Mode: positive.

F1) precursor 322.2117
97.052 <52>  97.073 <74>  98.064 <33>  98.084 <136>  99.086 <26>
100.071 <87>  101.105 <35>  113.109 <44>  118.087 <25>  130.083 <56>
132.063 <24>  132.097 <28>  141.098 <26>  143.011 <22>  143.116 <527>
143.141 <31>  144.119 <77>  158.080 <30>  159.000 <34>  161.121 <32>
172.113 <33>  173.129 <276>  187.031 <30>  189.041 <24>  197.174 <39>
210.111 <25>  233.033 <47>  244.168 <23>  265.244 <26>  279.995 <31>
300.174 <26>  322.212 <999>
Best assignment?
Likely formula C17H27N3O3 ([M+H]+, ion C17H28N3O3+). This scan alone may not settle the call. tR 1.5 min.
Candidates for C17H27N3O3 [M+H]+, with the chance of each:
O-Desarylranolazine, Cc1cccc(C)c1NC(=O)CN1CCN(CC(O)CO)CC1: 0.14
something else: 0.86

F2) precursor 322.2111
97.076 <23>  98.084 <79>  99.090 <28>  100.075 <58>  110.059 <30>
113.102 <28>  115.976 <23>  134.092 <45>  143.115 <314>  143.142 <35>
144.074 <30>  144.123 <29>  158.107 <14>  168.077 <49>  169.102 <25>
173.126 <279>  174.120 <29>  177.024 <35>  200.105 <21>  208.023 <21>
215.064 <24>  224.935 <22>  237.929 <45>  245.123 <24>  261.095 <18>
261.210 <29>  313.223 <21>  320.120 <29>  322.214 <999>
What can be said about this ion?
Low-mass fragments fit 144.123 C5H14N5+, 143.142 C9H19O+. tR 1.5 min.

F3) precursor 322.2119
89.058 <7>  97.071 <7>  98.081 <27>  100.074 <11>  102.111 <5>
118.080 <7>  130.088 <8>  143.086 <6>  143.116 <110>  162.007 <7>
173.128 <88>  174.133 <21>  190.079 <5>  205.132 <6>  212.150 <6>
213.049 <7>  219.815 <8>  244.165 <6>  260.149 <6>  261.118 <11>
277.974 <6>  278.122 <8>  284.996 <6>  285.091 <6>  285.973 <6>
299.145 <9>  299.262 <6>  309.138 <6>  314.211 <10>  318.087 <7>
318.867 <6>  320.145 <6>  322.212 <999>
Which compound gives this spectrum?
Likely O-Desarylranolazine, Cc1cccc(C)c1NC(=O)CN1CCN(CC(O)CO)CC1 or a close isomer (C17H27N3O3, [M+H]+). This scan alone may not settle the call. tR 1.5 min.
Candidates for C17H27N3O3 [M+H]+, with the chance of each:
O-Desarylranolazine, Cc1cccc(C)c1NC(=O)CN1CCN(CC(O)CO)CC1: 0.43
something else: 0.57

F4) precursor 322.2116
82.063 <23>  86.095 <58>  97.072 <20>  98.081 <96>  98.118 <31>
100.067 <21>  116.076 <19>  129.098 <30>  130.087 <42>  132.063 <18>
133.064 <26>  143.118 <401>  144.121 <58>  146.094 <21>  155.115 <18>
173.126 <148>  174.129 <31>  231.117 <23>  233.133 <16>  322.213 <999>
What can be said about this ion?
Low-mass fragments fit 143.118 C7H15N2O+, 86.095 C5H12N+. tR 1.5 min.

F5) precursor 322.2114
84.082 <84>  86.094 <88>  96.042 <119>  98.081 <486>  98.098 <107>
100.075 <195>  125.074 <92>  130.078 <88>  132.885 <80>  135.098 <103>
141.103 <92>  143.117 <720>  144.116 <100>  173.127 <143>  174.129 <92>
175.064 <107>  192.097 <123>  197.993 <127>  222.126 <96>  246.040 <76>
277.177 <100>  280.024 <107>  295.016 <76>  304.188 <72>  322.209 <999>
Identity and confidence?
Fragments: 222.126 C16H16N+, 173.127 C8H17N2O2+, 143.117 C7H15N2O+, 100.075 C5H10NO+. Likely formula C17H27N3O3 ([M+H]+, ion C17H28N3O3+). tR 1.5 min.

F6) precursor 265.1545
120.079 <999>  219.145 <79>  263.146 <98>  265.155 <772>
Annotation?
Tentative formulas, best first: C14H21N2O3+ 0.14. Low-mass fragments fit 120.079 C8H10N+. Often a marker: 120.079 (phenylalanine immonium); isomers are possible. tR 1.5 min.

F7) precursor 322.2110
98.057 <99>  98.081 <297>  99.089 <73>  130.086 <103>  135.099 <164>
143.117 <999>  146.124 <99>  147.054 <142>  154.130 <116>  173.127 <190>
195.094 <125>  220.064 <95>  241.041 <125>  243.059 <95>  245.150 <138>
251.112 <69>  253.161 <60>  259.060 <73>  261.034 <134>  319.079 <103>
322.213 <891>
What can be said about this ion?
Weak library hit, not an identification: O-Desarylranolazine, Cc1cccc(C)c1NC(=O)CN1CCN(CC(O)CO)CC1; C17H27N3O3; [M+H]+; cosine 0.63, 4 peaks. Low-mass fragments fit 143.117 C7H15N2O+, 130.086 C6H12NO2+. tR 1.5 min.

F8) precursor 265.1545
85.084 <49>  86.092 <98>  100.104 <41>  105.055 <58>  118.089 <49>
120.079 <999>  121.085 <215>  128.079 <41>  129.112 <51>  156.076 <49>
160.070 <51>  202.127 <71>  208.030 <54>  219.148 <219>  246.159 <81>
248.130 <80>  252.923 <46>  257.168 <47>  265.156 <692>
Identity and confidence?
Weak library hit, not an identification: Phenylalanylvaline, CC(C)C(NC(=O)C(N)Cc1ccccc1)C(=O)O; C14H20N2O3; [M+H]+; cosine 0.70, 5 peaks. Tentative formulas, best first: C14H21N2O3+ 0.95. The first would be C14H20N2O3 as [M+H]+. Assuming C14H21N2O3+: fragment formulas: 219.148 C13H19N2O+, 120.079 C8H10N+. Losses from the precursor: CH2O2 to 219.148. tR 1.6 min.

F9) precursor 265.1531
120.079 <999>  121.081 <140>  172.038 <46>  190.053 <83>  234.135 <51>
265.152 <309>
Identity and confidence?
Best ion formula, uncertain: C14H21N2O3+. tR 1.6 min.

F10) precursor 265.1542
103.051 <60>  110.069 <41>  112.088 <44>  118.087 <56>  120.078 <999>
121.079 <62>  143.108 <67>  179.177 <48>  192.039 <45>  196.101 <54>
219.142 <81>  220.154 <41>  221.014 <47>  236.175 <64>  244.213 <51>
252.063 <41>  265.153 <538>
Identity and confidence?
[M+H]+ of C14H20N2O3; a weak lead is Phenylalanylvaline, CC(C)C(NC(=O)C(N)Cc1ccccc1)C(=O)O or something close to it. This scan alone may not settle the call. tR 1.6 min.
Candidates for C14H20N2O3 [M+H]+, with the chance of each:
Phenylalanylvaline, CC(C)C(NC(=O)C(N)Cc1ccccc1)C(=O)O: 0.33
something else: 0.67

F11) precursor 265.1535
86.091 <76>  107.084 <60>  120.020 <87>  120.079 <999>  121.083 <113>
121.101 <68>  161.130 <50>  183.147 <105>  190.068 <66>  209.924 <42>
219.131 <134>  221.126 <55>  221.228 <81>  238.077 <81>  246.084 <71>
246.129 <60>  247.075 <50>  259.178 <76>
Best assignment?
Likely formula C14H20N2O3 ([M+H]+, ion C14H21N2O3+). This scan alone may not settle the call. tR 1.6 min.
Candidates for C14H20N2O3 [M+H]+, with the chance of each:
Phenylalanylvaline, CC(C)C(NC(=O)C(N)Cc1ccccc1)C(=O)O: 0.21
something else: 0.79

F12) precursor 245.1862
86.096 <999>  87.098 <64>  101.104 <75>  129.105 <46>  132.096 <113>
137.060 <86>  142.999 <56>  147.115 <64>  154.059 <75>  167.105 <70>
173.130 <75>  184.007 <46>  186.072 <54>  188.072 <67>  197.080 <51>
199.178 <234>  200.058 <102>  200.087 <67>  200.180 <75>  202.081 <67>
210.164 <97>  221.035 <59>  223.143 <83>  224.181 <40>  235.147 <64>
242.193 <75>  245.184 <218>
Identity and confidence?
Peaks explained: 199.178 C11H23N2O+, 167.105 C10H15O2+, 147.115 C11H15+, 86.096 C5H12N+. Likely formula C12H24N2O3 ([M+H]+, ion C12H25N2O3+). Class: Carboxylic acids and derivatives. tR 1.6 min.
Candidates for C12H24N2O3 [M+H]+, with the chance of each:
H-Leu-Ile-OH, CCC(C)C(NC(=O)C(N)CC(C)C)C(=O)O: 0.08
Leucylleucine, CC(C)CC(N)C(=O)NC(CC(C)C)C(=O)O: 0.06
Isoleucylisoleucine, CCC(C)C(N)C(=O)NC(C(=O)O)C(C)CC: 0.03
something else: 0.83

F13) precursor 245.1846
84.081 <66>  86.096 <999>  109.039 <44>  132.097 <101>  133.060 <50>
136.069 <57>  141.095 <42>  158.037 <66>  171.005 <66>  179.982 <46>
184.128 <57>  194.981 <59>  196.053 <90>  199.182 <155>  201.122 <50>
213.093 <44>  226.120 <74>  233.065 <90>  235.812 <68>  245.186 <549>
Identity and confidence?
Tentative formulas, best first: C12H25N2O3+ 0.35. Low-mass fragments fit 86.096 C5H12N+, 84.081 C5H10N+. Often a marker: 86.096 (leucine or isoleucine immonium); isomers are possible. tR 1.6 min.

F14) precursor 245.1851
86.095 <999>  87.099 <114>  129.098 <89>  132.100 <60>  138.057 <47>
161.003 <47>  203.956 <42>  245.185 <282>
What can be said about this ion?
Ion formula C12H25N2O3+; adduct and structure open. This scan alone may not settle the call. Some main peaks are unassigned, so the spectrum may be mixed. tR 1.7 min.

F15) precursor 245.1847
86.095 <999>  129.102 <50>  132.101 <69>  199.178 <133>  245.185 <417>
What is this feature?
Ion formula C12H25N2O3+; adduct and structure open. This scan alone may not settle the call. Some main peaks are unassigned, so the spectrum may be mixed. tR 1.7 min.

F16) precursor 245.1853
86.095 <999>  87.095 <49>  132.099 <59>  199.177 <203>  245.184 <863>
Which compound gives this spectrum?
Likely formula C12H24N2O3 ([M+H]+, ion C12H25N2O3+). This scan alone may not settle the call. tR 1.7 min.
Candidates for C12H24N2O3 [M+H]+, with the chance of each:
Leucylleucine, CC(C)CC(N)C(=O)NC(CC(C)C)C(=O)O: 0.25
H-Leu-Ile-OH, CCC(C)C(NC(=O)C(N)CC(C)C)C(=O)O: 0.10
H-Ile-Leu-OH, CCC(C)C(N)C(=O)NC(CC(C)C)C(=O)O: 0.05
something else: 0.60

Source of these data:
Sample origin: Homo sapiens
Mass spectrometer: maXis
Method: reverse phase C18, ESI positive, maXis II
Extract: methanol-water (1:1)
Material: feces
Clinical group: healthy
Study: twin study
